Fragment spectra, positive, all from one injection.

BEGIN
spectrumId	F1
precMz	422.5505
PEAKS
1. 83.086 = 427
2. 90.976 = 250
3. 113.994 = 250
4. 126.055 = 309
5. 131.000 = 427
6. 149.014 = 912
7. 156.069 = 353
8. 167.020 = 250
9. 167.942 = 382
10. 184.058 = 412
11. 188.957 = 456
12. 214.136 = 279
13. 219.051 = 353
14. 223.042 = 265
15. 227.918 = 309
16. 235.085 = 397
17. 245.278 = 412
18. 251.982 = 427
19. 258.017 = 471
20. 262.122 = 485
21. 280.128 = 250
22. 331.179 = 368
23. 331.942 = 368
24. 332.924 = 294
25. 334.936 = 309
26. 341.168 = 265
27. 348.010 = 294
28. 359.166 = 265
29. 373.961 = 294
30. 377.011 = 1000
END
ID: Low-mass fragments fit 126.055 C6H8NO2+, 83.086 C6H11+. No formula scored well. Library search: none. Eluted at 1.4 min.

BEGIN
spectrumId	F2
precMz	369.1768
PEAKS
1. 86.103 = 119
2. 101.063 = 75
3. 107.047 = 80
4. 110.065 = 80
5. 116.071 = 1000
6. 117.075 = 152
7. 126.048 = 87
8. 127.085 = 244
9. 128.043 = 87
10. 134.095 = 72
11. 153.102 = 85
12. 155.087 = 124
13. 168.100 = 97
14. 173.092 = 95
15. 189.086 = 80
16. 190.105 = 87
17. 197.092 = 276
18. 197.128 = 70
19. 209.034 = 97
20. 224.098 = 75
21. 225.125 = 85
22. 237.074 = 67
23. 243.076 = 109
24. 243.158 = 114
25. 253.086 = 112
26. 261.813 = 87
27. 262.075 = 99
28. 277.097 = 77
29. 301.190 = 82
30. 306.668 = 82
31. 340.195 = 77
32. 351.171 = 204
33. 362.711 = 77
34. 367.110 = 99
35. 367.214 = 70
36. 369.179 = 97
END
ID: Low-mass fragments fit 173.092 C7H13N2O3+, 116.071 C5H10NO2+. No formula scored well. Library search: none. Eluted at 2.1 min.

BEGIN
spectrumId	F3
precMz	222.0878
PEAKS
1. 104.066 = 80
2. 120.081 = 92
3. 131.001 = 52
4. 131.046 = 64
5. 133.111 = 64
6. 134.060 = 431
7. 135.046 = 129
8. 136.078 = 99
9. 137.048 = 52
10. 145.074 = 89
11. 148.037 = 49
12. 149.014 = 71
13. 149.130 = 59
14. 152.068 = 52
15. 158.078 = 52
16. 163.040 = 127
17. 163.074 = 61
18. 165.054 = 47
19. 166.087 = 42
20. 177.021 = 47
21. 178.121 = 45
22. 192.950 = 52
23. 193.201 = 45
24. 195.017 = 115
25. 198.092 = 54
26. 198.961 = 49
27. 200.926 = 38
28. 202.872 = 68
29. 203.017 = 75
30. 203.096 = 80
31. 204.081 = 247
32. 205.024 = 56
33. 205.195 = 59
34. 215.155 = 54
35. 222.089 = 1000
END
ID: Ion formula probably C10H12N3O3+. Eluted at 1.8 min.

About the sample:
Species: Homo sapiens
MS platform: maXis impact HD
Preparation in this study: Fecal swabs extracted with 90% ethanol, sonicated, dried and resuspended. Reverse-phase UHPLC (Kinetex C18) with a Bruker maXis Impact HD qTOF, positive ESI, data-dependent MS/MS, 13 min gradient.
Extract: 90% ethanol-water
Material: stool (fecal swab)
Method: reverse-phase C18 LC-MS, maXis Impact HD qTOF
Title: American Gut Phase 1 - Metabolomics
